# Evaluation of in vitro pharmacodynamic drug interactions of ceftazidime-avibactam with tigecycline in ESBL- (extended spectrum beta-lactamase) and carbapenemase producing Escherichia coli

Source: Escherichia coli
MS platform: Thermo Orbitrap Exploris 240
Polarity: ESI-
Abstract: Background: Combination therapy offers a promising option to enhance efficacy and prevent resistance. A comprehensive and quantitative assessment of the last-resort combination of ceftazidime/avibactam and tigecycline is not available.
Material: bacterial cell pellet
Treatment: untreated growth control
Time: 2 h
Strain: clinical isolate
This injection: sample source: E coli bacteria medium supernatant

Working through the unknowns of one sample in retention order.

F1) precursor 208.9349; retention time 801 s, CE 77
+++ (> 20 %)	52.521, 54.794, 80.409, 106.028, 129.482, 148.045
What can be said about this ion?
Best ion formula, uncertain: C2H6ClO5S2-. Another ion of the same compound would help confirm this. Some main peaks are unassigned, so the spectrum may be mixed.

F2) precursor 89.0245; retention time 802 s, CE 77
+++ (> 20 %)	43.019 [C2H3O- loss of CH2O2], 89.025 [C3H5O3- (precursor)]
++ (5–20 %)	63.240
What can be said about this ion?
Composition C3H5O3-; not identified further. This scan alone may not settle the call.

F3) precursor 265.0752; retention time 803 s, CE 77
+++ (> 20 %)	52.501, 59.014 [C2H3O2-], 213.920
Best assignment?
Composition C10H17O6S-; not identified further. This scan alone may not settle the call.

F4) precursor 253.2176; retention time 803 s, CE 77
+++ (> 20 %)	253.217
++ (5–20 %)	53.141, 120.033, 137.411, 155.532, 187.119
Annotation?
Composition C16H29O2-; not identified further. This scan alone may not settle the call.

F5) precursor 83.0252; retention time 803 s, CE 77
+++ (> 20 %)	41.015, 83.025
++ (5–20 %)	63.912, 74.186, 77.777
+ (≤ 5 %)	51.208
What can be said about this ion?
Ion C3H3N2O-, likely [M-H]- of C3H4N2O; structure open. This scan alone may not settle the call.
Structure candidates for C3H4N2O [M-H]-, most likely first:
1,3-Dihydroimidazol-2-one, O=c1[nH]cc[nH]1, p=26%
Cyanoacetamide, N#CCC(N)=O, p=5%
none of these, p=69%

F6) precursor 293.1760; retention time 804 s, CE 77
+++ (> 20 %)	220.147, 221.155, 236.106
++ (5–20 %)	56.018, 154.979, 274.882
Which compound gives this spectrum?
Formula candidates: C17H25O4- (score 0.90, explains 76%).

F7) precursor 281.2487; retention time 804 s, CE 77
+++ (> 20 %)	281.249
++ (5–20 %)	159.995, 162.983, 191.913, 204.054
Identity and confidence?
Composition C18H33O2-; not identified further.

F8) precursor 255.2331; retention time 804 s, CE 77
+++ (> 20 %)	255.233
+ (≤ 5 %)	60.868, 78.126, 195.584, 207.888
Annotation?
Composition C16H31O2-; not identified further. This scan alone may not settle the call.

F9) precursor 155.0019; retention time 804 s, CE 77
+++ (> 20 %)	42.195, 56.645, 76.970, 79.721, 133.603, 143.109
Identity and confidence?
Composition C3H7O5S-; not identified further. This scan alone may not settle the call.

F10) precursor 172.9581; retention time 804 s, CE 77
+++ (> 20 %)	76.970 [CHO2S- loss of CH4O3S], 154.948 [C2H3O4S2- loss of H2O]
+ (≤ 5 %)	133.509, 133.626, 163.099
Annotation?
Best ion formula, uncertain: C2H5O5S2-. This scan alone may not settle the call.

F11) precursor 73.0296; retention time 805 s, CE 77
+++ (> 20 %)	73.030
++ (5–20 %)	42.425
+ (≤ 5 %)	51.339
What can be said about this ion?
Composition C3H5O2-; not identified further. This scan alone may not settle the call.

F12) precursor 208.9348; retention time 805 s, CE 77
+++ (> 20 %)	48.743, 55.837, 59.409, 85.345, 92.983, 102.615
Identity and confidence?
Best ion formula, uncertain: C2H6ClO5S2-. Another ion of the same compound would help confirm this. Some main peaks are unassigned, so the spectrum may be mixed.

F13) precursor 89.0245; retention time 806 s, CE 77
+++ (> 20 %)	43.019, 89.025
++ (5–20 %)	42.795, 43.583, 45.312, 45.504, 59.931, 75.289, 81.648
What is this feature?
Composition C3H5O3-; not identified further. This scan alone may not settle the call.

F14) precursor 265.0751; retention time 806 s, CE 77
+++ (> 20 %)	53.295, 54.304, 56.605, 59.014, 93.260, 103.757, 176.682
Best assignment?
Composition C10H17O6S-; not identified further. This scan alone may not settle the call. Some main peaks are unassigned, so the spectrum may be mixed.

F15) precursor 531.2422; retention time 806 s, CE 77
+++ (> 20 %)	88.041 [C3H6NO2-], 198.087 [C6H10N6O2-•], 216.099 [C8H14N3O4-], 513.234, 531.242 [C21H35N6O10- (precursor)]
++ (5–20 %)	68.896, 146.088, 232.942, 314.169 [C9H24N5O7-]
Best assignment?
Best ion formula, uncertain: C21H35N6O10-.
Structure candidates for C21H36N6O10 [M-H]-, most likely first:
CC(N)C(=O)NC(CCC(=O)NC(CCCC(N)C(=O)O)C(=O)NC(C)C(=O)NC(C)C(=O)O)C(=O)O, p=34%
CC(N)C(=O)NC(CCC(=O)O)C(=O)NC(CCCC(N)C(=O)O)C(=O)NC(C)C(=O)NC(C)C(=O)O, p=5%
CC(NC(=O)C(CCC(=O)O)NC(=O)C(NC(=O)C(N)CO)C(C)C)C(=O)NC(CCC(N)=O)C(=O)O, p=5%
none of these, p=56%

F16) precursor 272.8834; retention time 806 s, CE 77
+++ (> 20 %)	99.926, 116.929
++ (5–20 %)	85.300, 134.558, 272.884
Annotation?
Likely inorganic or metal-containing ion. This scan alone may not settle the call.

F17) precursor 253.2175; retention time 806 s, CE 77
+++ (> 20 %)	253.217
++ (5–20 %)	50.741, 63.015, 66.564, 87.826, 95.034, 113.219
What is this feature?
Composition C16H29O2-; not identified further. This scan alone may not settle the call.

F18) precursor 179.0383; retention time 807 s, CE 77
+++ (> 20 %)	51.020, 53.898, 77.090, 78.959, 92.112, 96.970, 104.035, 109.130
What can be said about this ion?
Best ion formula, uncertain: C6H11O4S-. This scan alone may not settle the call. Some main peaks are unassigned, so the spectrum may be mixed.

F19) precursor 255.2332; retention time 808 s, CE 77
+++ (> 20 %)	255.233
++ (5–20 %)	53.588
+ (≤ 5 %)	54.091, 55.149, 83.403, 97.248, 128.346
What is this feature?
Best ion formula, uncertain: C16H31O2-. This scan alone may not settle the call.

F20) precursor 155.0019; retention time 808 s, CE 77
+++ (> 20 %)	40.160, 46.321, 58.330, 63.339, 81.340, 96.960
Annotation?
Composition C3H7O5S-; not identified further. This scan alone may not settle the call. Some main peaks are unassigned, so the spectrum may be mixed.

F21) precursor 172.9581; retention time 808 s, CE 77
+++ (> 20 %)	76.970 [CHO2S- loss of CH4O3S], 154.947 [C2H3O4S2- loss of H2O]
++ (5–20 %)	48.026, 55.239, 73.576, 103.343, 114.811
Annotation?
Best ion formula, uncertain: C2H5O5S2-. This scan alone may not settle the call.

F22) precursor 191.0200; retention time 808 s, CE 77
+++ (> 20 %)	57.035 [C3H5O-], 85.030 [C4H5O2-], 87.009 [C3H3O3-], 111.009 [C5H3O3- loss of CH4O4]
++ (5–20 %)	143.815, 151.870
Best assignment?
[M-H]- of C6H8O7; probably Citric acid, O=C(O)CC(O)(CC(=O)O)C(=O)O or a near isomer. Likely class: Carboxylic acids and derivatives.
Structure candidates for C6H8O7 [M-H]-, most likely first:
Citric acid, O=C(O)CC(O)(CC(=O)O)C(=O)O, p=46%
none of these, p=54%

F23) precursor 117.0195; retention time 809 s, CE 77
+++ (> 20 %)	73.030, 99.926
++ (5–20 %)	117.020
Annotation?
Composition C4H5O4-; not identified further. The spectrum may be mixed.

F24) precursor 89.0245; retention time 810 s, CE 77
+++ (> 20 %)	43.019 [C2H3O- loss of CH2O2], 89.024 [C3H5O3- (precursor)]
++ (5–20 %)	41.003 [C2HO- loss of CH4O2], 74.245, 74.753
What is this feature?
Composition C3H5O3-; not identified further.

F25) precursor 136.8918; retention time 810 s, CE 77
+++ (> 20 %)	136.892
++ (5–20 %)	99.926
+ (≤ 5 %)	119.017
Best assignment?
Likely inorganic or metal-containing ion. This scan alone may not settle the call.
